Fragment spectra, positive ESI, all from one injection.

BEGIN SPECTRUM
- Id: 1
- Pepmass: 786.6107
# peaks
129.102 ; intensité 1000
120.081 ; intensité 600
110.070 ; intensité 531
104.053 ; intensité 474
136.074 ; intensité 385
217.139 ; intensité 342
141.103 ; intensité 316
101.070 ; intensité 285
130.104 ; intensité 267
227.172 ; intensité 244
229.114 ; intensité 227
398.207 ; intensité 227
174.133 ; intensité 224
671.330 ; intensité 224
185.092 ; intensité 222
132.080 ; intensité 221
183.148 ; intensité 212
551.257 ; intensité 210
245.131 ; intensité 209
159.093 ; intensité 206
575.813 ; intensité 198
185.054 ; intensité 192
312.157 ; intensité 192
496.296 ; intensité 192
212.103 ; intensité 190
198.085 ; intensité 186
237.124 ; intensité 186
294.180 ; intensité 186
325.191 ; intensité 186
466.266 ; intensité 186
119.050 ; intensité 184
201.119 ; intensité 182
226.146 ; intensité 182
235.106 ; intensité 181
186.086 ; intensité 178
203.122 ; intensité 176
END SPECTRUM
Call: Low-mass fragments fit 174.133 C6H16N5O+, 141.103 C7H13N2O+, 132.080 C9H10N+, 120.081 C8H10N+, 101.070 C4H9N2O+. It comes off at 7.0 min.

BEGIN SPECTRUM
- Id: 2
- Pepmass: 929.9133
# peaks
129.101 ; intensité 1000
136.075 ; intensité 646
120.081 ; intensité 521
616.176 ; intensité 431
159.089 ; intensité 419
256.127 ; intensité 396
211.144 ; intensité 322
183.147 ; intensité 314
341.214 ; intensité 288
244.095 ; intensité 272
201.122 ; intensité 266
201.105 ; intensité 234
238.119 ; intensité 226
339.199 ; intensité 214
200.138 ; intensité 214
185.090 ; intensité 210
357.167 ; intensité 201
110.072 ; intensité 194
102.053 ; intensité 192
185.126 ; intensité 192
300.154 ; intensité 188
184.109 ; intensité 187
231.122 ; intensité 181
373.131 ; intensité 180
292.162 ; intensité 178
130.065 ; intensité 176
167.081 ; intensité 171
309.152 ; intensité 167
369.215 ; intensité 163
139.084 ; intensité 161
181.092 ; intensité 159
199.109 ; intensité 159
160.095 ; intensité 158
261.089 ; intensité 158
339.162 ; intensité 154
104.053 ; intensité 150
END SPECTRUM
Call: Low-mass fragments fit 130.065 C9H8N+, 120.081 C8H10N+. It comes off at 7.4 min.

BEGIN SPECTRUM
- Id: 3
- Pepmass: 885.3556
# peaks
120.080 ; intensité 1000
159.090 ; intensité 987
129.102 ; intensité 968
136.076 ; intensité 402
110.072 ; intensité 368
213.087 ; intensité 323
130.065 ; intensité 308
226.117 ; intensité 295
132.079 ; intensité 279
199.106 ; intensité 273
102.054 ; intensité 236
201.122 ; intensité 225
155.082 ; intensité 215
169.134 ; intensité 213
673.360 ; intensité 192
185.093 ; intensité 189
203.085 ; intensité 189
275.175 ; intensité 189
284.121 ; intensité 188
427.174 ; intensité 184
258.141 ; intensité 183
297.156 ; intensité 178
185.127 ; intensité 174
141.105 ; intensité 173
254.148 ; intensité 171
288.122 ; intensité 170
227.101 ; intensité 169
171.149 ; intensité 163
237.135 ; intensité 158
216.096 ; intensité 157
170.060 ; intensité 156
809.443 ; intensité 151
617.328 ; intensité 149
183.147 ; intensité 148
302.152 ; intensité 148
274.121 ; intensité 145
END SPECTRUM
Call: Low-mass fragments fit 136.076 C8H10NO+, 130.065 C9H8N+, 102.054 C4H8NO2+. It comes off at 7.1 min.

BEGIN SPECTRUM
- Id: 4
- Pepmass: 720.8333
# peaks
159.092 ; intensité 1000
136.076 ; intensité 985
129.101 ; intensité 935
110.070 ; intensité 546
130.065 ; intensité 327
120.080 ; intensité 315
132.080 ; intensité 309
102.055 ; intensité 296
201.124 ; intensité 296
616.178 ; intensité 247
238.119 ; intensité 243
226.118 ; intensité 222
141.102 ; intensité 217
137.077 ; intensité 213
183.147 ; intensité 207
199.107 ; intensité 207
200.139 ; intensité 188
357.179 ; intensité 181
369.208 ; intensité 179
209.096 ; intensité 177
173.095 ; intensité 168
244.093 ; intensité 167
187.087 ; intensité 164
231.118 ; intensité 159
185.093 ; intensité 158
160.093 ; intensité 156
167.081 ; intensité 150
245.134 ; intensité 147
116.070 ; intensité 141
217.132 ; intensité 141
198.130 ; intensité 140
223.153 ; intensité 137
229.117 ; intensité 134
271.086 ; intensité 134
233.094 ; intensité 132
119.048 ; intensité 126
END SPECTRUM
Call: Low-mass fragments fit 132.080 C9H10N+, 130.065 C9H8N+, 120.080 C8H10N+, 116.070 C5H10NO2+, 102.055 C4H8NO2+. It comes off at 7.4 min.

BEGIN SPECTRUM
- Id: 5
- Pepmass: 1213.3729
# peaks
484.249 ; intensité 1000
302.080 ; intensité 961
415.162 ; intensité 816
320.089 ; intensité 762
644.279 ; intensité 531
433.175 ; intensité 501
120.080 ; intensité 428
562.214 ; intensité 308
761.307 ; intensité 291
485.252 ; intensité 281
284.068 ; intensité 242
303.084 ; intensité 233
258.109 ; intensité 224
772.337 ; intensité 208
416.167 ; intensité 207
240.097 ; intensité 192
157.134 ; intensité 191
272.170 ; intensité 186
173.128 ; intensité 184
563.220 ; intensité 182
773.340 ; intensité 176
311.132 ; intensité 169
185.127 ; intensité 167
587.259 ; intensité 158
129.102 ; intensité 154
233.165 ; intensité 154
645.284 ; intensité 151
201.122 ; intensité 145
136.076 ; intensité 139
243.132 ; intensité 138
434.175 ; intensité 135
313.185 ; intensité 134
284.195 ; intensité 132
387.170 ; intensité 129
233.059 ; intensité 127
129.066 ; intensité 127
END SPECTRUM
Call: Low-mass fragments fit 136.076 C8H10NO+, 120.080 C8H10N+. It comes off at 7.6 min.

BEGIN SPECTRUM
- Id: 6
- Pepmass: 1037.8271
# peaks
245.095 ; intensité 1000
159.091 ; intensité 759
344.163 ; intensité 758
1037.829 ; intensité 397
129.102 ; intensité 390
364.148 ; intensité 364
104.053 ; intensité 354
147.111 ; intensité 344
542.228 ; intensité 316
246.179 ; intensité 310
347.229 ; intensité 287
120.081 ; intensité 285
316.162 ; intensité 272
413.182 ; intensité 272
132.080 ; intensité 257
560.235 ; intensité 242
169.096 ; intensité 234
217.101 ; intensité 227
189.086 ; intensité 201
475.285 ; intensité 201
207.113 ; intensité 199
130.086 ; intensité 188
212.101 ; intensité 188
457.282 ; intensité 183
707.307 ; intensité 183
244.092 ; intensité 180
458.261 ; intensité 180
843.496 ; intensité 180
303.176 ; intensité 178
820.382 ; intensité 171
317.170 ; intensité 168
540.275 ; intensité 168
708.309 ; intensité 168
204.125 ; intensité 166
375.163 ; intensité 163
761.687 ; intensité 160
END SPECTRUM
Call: Low-mass fragments fit 147.111 C6H15N2O2+, 120.081 C8H10N+. It comes off at 7.0 min.

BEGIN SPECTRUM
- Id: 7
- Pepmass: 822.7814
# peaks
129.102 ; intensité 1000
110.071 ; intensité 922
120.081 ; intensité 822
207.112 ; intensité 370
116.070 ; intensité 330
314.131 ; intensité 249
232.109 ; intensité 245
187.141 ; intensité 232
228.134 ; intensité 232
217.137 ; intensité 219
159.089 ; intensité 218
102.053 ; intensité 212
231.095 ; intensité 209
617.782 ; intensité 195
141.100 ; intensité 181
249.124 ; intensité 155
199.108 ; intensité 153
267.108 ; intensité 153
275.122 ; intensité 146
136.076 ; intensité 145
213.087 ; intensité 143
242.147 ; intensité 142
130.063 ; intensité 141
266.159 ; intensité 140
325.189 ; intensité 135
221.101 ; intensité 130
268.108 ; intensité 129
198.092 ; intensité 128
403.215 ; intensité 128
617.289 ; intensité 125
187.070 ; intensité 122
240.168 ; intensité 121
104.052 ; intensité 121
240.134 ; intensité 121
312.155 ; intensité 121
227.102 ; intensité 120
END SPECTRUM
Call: Low-mass fragments fit 120.081 C8H10N+, 116.070 C5H10NO2+. It comes off at 6.9 min.

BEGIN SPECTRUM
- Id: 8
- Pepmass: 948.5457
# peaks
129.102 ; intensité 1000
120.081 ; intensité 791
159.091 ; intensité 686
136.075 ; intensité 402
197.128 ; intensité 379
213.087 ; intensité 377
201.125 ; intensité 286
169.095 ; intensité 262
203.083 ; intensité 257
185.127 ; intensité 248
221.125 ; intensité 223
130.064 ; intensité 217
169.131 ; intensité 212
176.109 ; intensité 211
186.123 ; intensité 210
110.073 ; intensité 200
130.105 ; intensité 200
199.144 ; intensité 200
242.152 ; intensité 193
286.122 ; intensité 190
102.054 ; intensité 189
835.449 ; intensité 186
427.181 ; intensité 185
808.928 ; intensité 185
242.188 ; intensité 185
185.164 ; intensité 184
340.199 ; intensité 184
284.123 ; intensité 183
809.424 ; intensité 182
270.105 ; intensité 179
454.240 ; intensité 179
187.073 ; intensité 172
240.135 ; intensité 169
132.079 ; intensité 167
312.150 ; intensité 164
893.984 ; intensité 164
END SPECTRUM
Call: Low-mass fragments fit 120.081 C8H10N+, 102.054 C4H8NO2+. It comes off at 7.1 min.

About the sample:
Source: Homo sapiens
Acquired on: maXis
Run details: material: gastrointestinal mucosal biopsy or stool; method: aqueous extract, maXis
Dataset: Human dataset
